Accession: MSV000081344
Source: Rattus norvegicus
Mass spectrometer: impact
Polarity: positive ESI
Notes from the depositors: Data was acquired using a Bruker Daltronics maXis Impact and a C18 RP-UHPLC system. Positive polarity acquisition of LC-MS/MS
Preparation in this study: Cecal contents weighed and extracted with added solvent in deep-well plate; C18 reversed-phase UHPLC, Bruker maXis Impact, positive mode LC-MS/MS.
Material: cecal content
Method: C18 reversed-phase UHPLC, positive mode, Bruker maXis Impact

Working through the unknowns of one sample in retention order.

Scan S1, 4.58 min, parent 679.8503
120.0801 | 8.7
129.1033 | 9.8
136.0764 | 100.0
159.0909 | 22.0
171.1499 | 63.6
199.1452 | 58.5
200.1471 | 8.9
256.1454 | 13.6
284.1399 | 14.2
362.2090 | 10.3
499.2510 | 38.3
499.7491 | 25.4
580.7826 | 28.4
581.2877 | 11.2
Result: Fragments with one fitting formula: 171.1499 C9H19N2O+, 136.0764 C8H10NO+, 129.1033 C6H13N2O+. Possible markers: 136.0764 (tyrosine immonium). Formula: undetermined. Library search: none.

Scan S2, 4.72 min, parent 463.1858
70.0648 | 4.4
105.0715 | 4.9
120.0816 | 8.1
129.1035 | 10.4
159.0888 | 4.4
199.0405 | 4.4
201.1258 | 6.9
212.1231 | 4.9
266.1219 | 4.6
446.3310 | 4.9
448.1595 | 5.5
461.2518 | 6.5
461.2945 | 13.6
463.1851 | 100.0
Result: The ion is C24H28N2NaO6+. Likely class: Cinnamic acids and derivatives. This ion alone may not settle the call.
Assigned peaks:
- 70.0648 C4H8N+
- 120.0816 C8H10N+
- 129.1035 C6H13N2O+
- 159.0888 C8H12N2Na+
- 199.0405 C12H7O3+
- 201.1258 C12H18NaO+
- 448.1595 C23H25N2NaO6+•
- 463.1851 C24H28N2NaO6+ precursor

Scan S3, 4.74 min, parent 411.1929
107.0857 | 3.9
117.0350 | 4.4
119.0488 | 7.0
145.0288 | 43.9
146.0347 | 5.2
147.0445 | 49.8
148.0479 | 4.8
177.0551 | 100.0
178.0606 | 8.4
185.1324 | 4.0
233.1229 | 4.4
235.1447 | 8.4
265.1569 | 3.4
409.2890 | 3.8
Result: [M+H]+ of C23H26N2O5, probably COc1cc(C=CC(=O)NCCCCNC(=O)C=Cc2ccc(O)cc2)ccc1O. Likely class: Cinnamic acids and derivatives.
Ranked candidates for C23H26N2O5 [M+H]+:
- COc1cc(C=CC(=O)NCCCCNC(=O)C=Cc2ccc(O)cc2)ccc1O (0.71)
- Coumaroyl feruloylputrescine, COc1cc(C=CC(=O)N(CCCCN)C(=O)C=Cc2ccc(O)cc2)ccc1O (0.04)
- not listed (0.25)
Assigned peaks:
- 119.0488 C8H7O+ from *C=Cc1ccc(O)cc1
- 145.0288 C9H5O2+
- 147.0445 C9H7O2+ coumaroyl acylium
- 177.0551 C10H9O3+ feruloyl acylium
- 235.1447 C13H19N2O2+ from *NCCCCNC(=O)C=Cc1ccc(O)cc1

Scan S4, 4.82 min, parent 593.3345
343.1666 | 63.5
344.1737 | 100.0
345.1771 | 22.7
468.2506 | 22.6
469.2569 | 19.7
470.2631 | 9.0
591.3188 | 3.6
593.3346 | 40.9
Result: Ion C33H45N4O6+, likely [M+H]+ of C33H44N4O6; structure open. Likely class: Tetrapyrroles and derivatives.
Ranked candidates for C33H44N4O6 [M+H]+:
- CCC1=C(C)C(Cc2[nH]c(C=C3N=C(CC4NC(=O)C(C)C4CC)C(C)=C3CCC(=O)O)c(CCC(=O)O)c2C)NC1=O (in silico) (0.16)
- not listed (0.84)
Assigned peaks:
- 343.1666 C19H23N2O4+
- 344.1737 C19H24N2O4+•
- 468.2506 C26H34N3O5+
- 469.2569 C28H37O6+
- 593.3346 C33H45N4O6+ precursor

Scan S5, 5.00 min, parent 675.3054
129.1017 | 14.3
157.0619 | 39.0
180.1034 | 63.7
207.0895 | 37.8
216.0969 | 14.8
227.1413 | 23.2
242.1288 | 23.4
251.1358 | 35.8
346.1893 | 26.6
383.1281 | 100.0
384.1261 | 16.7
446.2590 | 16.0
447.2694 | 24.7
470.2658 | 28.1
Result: Formula: undetermined. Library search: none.

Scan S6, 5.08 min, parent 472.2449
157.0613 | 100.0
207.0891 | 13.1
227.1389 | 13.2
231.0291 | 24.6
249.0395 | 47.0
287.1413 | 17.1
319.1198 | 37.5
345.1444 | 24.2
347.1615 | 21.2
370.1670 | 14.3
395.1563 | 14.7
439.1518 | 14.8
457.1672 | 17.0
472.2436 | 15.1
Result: Ion C25H34N3O6+, likely [M+H]+ of C25H33N3O6; structure open. Likely class: Tetrapyrroles and derivatives. A better scan would help confirm this.
Assigned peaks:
- 157.0613 C6H9N2O3+
- 207.0891 C11H13NO3+•
- 227.1389 C11H19N2O3+
- 231.0291 C12H7O5+
- 249.0395 C12H9O6+
- 287.1413 C16H19N2O3+
- 319.1198 C17H19O6+
- 345.1444 C18H21N2O5+
- 347.1615 C18H23N2O5+
- 370.1670 C21H24NO5+
- 472.2436 C25H34N3O6+ precursor

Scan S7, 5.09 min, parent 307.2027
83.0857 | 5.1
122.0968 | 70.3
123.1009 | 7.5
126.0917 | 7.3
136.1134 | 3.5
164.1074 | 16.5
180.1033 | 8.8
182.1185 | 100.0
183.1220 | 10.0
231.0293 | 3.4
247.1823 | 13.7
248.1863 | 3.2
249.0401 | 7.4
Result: Ion formula probably C17H27N2O3+.
Assigned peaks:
- 83.0857 C6H11+
- 122.0968 C8H12N+
- 126.0917 C7H12NO+
- 164.1074 C10H14NO+
- 180.1033 C10H14NO2+
- 182.1185 C10H16NO2+
- 247.1823 C15H23N2O+

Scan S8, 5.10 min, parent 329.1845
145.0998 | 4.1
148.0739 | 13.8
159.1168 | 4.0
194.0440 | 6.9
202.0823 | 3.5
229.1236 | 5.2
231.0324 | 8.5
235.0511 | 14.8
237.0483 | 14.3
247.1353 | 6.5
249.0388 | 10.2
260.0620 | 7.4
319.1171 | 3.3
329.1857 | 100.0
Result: Fragments with one fitting formula: 159.1168 C12H15+. Formula: undetermined. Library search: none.

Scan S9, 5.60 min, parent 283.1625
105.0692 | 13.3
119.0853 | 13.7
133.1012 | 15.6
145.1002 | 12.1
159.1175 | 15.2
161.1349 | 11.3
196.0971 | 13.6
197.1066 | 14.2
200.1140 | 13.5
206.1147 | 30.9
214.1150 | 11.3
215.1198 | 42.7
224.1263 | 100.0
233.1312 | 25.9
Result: Formula: undetermined. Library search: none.

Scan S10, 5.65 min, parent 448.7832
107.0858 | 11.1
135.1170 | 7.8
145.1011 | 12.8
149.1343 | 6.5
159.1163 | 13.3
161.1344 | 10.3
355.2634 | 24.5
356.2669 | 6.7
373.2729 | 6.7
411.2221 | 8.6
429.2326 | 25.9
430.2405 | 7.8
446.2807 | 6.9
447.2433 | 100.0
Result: Fragments with one fitting formula: 145.1011 C11H13+, 135.1170 C10H15+, 107.0858 C8H11+. Formula: undetermined. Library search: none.

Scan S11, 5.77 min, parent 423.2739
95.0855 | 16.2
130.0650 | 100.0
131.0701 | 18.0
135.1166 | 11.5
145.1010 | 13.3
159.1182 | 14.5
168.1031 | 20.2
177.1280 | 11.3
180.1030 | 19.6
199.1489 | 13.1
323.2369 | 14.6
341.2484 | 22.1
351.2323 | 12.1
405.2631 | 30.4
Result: The ion is C24H39O6+. A better scan would help confirm this.

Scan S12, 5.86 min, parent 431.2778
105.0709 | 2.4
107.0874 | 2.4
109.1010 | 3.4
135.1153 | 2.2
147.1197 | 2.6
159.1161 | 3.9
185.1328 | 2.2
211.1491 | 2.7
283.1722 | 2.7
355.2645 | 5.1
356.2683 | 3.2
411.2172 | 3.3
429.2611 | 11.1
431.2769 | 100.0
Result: The ion is C24H40NaO5+.

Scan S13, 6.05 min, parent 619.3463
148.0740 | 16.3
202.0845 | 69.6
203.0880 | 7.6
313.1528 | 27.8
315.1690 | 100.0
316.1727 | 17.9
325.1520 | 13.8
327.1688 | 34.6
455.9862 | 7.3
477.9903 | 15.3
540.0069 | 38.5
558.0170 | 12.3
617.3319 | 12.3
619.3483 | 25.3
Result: [M+Na]+ of C33H48N4O6, probably Stercobilinogen, CCC1C(=O)NC(Cc2[nH]c(Cc3[nH]c(CC4NC(=O)C(C)C4CC)c(C)c3CCC(=O)O)c(CCC(=O)O)c2C)C1C.
Ranked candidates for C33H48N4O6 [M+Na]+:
- Stercobilinogen, CCC1C(=O)NC(Cc2[nH]c(Cc3[nH]c(CC4NC(=O)C(C)C4CC)c(C)c3CCC(=O)O)c(CCC(=O)O)c2C)C1C (0.71)
- not listed (0.29)
Assigned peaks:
- 148.0740 C7H11NNaO+
- 202.0845 C10H13NNaO2+
- 619.3483 C33H48N4NaO6+ precursor

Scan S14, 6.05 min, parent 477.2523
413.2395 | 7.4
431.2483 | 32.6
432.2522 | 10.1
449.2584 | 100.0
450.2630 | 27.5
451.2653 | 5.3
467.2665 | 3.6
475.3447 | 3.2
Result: Neutral losses: CO to 449.2584, CH2O2 to 431.2483. Formula: undetermined. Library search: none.

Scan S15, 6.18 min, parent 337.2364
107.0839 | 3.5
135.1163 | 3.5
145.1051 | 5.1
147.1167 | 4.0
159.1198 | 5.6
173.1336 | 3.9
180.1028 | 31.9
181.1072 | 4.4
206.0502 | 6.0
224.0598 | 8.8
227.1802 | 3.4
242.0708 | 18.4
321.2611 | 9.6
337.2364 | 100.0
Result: Ion formula probably C18H34NaO4+. A better scan would help confirm this.

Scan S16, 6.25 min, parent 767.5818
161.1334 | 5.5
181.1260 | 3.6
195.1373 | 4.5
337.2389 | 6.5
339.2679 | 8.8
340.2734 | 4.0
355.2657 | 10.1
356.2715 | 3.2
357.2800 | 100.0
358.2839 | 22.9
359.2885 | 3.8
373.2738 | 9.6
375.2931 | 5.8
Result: [M+H]+ of C48H78O7; a weak lead is CC(CCC(=O)OC1CCC2(C)C(CCC3C2CC(O)C2(C)C(C(C)CCC(=O)O)CCC32)C1)C1CCC2C3CCC4CC(O)CCC4(C)C3CC(O)C12C or something close to it. Likely class: Steroids and steroid derivatives.
Ranked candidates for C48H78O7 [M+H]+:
- CC(CCC(=O)OC1CCC2(C)C(C1)CC(O)C1C2CCC2(C)C(C(C)CCC(=O)O)CCC12)C1CCC2C3C(O)CC4CC(O)CCC4(C)C3CCC12C (0.12)
- CC(CCC(=O)OC1CCC2(C)C(CCC3C2CC(O)C2(C)C(C(C)CCC(=O)O)CCC32)C1)C1CCC2C3CCC4CC(O)CCC4(C)C3CC(O)C12C (0.08)
- CC(CCC(=O)O)C1CCC2C3C(O)CC4CC(OC(=O)CCC(C)C5CCC6C7CCC8CC(O)CCC8(C)C7CC(O)C56C)CCC4(C)C3CCC12C (0.03)
- CC(CCC(=O)OC1CCC2(C)C(C1)CC(O)C1C2CCC2(C)C(C(C)CCC(=O)O)CCC12)C1CCC2C3CC(O)C4CC(O)CCC4(C)C3CCC12C (0.03)
- CC(CCC(=O)OC1CC2CC(O)CCC2(C)C2CCC3(C)C(C(C)CCC(=O)O)CCC3C12)C1CCC2C3C(O)CC4CC(O)CCC4(C)C3CCC12C (0.03)
- not listed (0.71)
Assigned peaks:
- 161.1334 C12H17+
- 195.1373 C12H19O2+
- 337.2389 C20H33O4+
- 339.2679 C24H35O+
- 355.2657 C24H35O2+
- 357.2800 C24H37O2+
- 373.2738 C24H37O3+

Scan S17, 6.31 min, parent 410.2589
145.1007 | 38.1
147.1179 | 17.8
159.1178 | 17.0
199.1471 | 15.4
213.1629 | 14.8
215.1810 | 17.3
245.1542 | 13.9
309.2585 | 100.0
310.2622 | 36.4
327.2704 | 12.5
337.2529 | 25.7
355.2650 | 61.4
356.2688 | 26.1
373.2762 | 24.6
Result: Fragments with one fitting formula: 159.1178 C12H15+, 147.1179 C11H15+, 145.1007 C11H13+. Formula: undetermined. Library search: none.

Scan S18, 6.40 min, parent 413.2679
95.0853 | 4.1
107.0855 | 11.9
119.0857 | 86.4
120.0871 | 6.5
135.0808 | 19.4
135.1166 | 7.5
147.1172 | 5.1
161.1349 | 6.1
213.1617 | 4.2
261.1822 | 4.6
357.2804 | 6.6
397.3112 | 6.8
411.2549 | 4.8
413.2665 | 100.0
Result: Ion C24H38NaO4+, likely [M+Na]+ of C24H38O4; structure open.
Ranked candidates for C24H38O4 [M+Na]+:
- CC(CCC(=O)O)C1CCC2C3CC(=O)C4CC(O)CCC4(C)C3CCC12C (0.25)
- 7alpha-hydroxy-3-oxo-5beta-cholan-24-oate, CC(CCC(=O)O)C1CCC2C3C(O)CC4CC(=O)CCC4(C)C3CCC12C (0.14)
- 12alpha-hydroxy-3-oxo-5beta-cholan-24-oate, CC(CCC(=O)O)C1CCC2C3CCC4CC(=O)CCC4(C)C3CC(O)C12C (0.14)
- not listed (0.47)
Assigned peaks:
- 95.0853 C7H11+
- 107.0855 C8H11+
- 119.0857 C9H11+
- 135.0808 C9H11O+
- 135.1166 C10H15+
- 147.1172 C11H15+
- 261.1822 C15H26NaO2+
- 413.2665 C24H38NaO4+ precursor

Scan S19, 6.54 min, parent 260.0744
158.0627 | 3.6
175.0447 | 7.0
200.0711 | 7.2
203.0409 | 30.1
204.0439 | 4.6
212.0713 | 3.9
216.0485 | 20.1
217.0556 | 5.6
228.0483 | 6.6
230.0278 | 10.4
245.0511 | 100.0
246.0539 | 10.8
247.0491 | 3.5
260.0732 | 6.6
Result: Ion C14H14NO2S+, likely [M+H]+ of C14H13NO2S; structure open.
Assigned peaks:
- 200.0711 C12H10NO2+
- 203.0409 C11H9NOS+•
- 216.0485 C12H10NOS+
- 228.0483 C13H10NOS+
- 230.0278 C12H8NO2S+
- 245.0511 C13H11NO2S+•
- 260.0732 C14H14NO2S+ precursor

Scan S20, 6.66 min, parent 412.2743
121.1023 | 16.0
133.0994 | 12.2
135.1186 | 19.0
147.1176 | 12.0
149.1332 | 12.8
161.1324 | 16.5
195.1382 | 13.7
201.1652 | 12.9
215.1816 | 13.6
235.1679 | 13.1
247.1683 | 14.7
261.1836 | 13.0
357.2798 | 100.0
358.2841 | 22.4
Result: Fragments with one fitting formula: 161.1324 C12H17+, 149.1332 C11H17+, 147.1176 C11H15+, 121.1023 C9H13+. Formula: undetermined. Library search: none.

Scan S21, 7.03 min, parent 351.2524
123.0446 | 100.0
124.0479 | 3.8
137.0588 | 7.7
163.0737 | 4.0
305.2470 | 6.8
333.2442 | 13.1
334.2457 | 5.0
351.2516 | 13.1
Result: Tentative formulas, best first: C21H35O4+, score 0.94. If right, neutral C21H34O4, [M+H]+. Assuming C21H35O4+: main product ions: 333.2442 C21H33O3+, 305.2470 C20H33O2+, 123.0446 C7H7O2+. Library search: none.

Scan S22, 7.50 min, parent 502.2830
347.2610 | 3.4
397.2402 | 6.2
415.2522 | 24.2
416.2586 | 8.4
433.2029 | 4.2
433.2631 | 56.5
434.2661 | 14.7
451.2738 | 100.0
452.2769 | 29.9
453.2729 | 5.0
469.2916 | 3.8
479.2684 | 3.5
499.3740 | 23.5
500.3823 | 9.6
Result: Tentative formulas, best first: C28H40NO7+, score 0.15. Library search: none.

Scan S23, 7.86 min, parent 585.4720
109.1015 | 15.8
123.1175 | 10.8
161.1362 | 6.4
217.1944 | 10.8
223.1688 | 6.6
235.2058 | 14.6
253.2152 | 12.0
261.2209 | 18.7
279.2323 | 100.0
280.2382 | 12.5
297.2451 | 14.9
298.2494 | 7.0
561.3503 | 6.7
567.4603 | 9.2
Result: Ion formula probably C34H65O7+.
Assigned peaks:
- 109.1015 C8H13+
- 123.1175 C9H15+
- 217.1944 C16H25+
- 223.1688 C14H23O2+
- 235.2058 C16H27O+
- 253.2152 C16H29O2+
- 261.2209 C18H29O+
- 279.2323 C18H31O2+
- 567.4603 C34H63O6+

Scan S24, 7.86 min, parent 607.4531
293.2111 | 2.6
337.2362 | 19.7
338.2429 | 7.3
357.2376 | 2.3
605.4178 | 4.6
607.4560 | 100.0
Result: Ion formula probably C34H64NaO7+.

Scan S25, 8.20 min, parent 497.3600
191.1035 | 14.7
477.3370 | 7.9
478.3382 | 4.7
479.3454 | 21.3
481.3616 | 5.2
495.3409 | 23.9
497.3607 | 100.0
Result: Ion formula probably C30H50NaO4+.

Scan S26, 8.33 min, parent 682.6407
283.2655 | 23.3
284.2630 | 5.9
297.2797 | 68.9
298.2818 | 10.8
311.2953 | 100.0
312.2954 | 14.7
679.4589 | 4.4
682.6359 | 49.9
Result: Ion formula probably C42H84NO5+.
Ranked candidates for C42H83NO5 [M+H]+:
- CCCCCCCCCCCCCCCCCC(=O)OCCN(CCO)CCOC(=O)CCCCCCCCCCCCCCCCC (0.30)
- not listed (0.70)
Assigned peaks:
- 283.2655 C18H35O2+
- 297.2797 C19H37O2+
- 311.2953 C20H39O2+
- 682.6359 C42H84NO5+ precursor

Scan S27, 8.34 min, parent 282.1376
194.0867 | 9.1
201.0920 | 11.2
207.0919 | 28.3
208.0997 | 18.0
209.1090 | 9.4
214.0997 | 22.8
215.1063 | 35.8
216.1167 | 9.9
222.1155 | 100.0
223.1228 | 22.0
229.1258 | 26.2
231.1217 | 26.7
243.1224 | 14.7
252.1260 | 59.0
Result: Neutral losses: CH2O to 252.1260, C2H4O2 to 222.1155. Formula: undetermined. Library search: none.

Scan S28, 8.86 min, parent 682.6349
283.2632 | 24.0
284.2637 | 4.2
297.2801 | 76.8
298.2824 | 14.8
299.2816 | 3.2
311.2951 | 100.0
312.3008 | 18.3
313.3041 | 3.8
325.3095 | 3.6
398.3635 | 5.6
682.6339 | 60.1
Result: Ion formula probably C42H84NO5+.
Ranked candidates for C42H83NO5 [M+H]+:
- CCCCCCCCCCCCCCCCCC(=O)OCCN(CCO)CCOC(=O)CCCCCCCCCCCCCCCCC (0.30)
- not listed (0.70)
Assigned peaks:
- 283.2632 C18H35O2+
- 297.2801 C19H37O2+
- 311.2951 C20H39O2+
- 398.3635 C24H48NO3+
- 682.6339 C42H84NO5+ precursor

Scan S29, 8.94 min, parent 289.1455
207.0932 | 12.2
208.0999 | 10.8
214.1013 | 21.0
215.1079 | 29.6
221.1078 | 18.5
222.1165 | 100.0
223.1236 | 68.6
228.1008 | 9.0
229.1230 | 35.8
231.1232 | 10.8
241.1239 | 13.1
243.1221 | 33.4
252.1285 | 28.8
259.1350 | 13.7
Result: Neutral losses: CH2O to 259.1350, C2H4O2 to 229.1230. Formula: undetermined. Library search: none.
